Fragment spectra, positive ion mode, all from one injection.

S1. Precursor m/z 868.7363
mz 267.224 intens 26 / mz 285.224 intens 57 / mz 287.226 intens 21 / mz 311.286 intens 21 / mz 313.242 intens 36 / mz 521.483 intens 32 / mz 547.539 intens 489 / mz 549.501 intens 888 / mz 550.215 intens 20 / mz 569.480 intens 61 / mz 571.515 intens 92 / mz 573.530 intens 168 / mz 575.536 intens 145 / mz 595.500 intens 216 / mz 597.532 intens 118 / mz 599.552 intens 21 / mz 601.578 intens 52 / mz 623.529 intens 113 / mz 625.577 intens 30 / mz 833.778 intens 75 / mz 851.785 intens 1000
Best ion formula, uncertain: C55H98NO6+. RT 1603 s.

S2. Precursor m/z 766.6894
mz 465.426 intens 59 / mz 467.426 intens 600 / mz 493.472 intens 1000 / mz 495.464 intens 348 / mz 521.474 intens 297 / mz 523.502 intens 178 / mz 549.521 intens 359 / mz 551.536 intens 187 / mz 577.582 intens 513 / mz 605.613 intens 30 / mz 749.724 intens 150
Best ion formula, uncertain: C47H92NO6+. RT 1605 s.

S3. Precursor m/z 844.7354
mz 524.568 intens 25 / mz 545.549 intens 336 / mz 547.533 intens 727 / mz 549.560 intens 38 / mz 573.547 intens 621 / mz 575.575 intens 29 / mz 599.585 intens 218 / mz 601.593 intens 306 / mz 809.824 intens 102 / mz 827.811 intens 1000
Best ion formula, uncertain: C53H98NO6+. RT 1605 s.
Peak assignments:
573.547: C38H71NO2+•
601.593: C41H77O2+

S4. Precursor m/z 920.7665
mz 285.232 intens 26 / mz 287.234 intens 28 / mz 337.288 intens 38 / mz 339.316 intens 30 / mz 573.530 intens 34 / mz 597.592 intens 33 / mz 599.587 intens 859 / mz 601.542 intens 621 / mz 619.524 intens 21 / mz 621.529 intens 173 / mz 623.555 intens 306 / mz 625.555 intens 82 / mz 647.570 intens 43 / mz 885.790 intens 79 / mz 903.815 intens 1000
Ion formula C59H102NO6+; adduct and structure open. A better scan would help confirm this. RT 1608 s.

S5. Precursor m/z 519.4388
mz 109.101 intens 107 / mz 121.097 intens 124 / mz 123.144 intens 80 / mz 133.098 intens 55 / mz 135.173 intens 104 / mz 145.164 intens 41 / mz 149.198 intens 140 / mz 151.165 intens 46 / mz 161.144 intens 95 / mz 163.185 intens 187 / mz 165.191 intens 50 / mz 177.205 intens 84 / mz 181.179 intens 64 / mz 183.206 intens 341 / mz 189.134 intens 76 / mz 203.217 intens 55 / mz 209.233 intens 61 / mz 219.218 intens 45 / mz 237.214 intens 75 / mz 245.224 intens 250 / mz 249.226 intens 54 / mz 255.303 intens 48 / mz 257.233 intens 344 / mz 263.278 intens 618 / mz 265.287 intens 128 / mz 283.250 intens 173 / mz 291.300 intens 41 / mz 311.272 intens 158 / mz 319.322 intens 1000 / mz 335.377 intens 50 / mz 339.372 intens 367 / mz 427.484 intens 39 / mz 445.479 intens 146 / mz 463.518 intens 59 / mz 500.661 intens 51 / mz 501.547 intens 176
Ion formula C33H59O4+; adduct and structure open. A better scan would help confirm this. RT 1608 s.

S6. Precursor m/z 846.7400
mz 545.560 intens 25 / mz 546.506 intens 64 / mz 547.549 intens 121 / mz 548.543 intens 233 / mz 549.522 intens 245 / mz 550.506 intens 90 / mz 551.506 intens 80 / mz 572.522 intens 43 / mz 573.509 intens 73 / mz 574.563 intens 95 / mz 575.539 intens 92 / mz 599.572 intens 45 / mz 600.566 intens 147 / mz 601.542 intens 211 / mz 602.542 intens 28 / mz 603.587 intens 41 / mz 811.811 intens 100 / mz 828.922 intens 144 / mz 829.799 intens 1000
Best ion formula, uncertain: C53H98NO6+. The selected precursor is its M+2 isotope peak. RT 1610 s.

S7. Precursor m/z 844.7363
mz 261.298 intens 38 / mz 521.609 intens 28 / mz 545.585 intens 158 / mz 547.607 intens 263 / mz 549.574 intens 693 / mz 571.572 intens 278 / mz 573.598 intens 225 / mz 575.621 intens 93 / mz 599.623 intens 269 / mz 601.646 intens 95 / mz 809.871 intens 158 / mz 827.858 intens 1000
Ion formula C53H98NO6+; adduct and structure open. A better scan would help confirm this. RT 1615 s.

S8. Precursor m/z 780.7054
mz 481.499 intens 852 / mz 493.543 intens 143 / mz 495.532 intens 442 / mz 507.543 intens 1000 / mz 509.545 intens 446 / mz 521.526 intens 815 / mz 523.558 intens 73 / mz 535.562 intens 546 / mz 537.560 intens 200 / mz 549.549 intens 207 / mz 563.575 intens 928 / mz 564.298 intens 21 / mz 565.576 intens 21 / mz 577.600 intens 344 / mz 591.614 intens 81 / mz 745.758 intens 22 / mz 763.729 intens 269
Ion formula C48H94NO6+; adduct and structure open. A better scan would help confirm this. RT 1615 s.

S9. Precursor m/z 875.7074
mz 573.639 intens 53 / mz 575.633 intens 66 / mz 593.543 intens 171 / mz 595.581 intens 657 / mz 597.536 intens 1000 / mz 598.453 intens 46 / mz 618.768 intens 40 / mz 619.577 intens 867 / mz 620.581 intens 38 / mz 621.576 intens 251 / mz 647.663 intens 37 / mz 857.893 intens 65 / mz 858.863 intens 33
C55H96NaO6+; most likely C55H96O6 as [M+Na]+. No structure assigned. Likely class: Glycerolipids. A better scan would help confirm this. RT 1618 s.
Peak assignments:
595.581: C42H75O+
619.577: C42H76NaO+
621.576: C38H78NaO4+

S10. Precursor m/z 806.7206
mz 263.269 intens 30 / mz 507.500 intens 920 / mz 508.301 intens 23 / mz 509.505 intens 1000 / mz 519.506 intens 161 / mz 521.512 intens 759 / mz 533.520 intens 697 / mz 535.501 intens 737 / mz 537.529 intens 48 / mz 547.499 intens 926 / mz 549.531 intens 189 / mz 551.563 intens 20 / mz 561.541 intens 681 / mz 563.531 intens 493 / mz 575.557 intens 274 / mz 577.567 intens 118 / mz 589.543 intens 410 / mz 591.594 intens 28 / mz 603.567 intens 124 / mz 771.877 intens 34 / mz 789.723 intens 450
Best ion formula, uncertain: C50H96NO6+. RT 1618 s.

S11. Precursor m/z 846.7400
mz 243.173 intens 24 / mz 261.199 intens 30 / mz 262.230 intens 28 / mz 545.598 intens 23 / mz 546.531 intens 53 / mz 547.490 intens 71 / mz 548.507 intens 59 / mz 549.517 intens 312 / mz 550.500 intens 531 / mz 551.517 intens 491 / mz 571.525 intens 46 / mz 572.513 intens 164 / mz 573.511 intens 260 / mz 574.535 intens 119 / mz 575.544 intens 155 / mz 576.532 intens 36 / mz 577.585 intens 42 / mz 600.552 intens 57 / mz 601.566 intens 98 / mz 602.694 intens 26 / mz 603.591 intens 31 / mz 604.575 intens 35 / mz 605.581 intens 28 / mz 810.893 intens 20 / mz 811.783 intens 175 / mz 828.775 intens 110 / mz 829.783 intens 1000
Best ion formula, uncertain: C53H98NO6+. The selected precursor is its M+2 isotope peak. RT 1620 s.

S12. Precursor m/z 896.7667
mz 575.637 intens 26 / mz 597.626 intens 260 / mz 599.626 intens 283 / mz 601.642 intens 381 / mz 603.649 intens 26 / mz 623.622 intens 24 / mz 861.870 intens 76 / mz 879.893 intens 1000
Best ion formula, uncertain: C57H102NO6+. Much of the strong signal is not assigned to this ion. RT 1622 s.

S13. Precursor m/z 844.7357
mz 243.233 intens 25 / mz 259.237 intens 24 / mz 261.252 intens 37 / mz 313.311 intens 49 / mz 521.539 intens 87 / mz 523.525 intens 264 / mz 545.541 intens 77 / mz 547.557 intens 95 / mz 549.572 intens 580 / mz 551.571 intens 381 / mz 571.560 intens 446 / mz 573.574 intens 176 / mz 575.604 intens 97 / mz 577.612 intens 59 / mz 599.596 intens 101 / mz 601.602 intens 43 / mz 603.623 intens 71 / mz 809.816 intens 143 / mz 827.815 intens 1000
Best ion formula, uncertain: C53H98NO6+. Much of the strong signal is not assigned to this ion. RT 1624 s.

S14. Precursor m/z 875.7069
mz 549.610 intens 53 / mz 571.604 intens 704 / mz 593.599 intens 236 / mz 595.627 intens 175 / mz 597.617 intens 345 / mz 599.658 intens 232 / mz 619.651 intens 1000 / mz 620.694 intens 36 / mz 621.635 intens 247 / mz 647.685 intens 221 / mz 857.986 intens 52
Ion formula C55H96NaO6+; adduct and structure open. A better scan would help confirm this. RT 1627 s.

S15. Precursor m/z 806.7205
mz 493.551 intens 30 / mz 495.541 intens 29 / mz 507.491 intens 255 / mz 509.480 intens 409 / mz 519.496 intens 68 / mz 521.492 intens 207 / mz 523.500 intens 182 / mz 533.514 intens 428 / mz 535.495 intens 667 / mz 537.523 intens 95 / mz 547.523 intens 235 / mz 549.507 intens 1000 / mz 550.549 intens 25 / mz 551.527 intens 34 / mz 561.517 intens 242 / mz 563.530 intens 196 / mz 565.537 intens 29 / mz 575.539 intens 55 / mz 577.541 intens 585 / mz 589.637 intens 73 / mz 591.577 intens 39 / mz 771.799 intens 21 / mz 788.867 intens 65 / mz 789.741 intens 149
Best ion formula, uncertain: C50H96NO6+. RT 1628 s.
Peak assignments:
521.492: C34H65O3+
537.523: C35H69O3+
575.539: C38H71O3+

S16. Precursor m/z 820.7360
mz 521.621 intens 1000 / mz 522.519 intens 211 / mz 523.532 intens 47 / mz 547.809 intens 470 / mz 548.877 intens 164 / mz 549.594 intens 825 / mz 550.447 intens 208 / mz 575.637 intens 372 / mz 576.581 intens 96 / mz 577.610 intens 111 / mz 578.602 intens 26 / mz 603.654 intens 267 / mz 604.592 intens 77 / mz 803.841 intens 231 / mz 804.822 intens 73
Ion formula C51H98NO6+; adduct and structure open. A better scan would help confirm this. RT 1630 s.

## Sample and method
Organism: Homo sapiens
MS platform: LTQ Velos ETD
This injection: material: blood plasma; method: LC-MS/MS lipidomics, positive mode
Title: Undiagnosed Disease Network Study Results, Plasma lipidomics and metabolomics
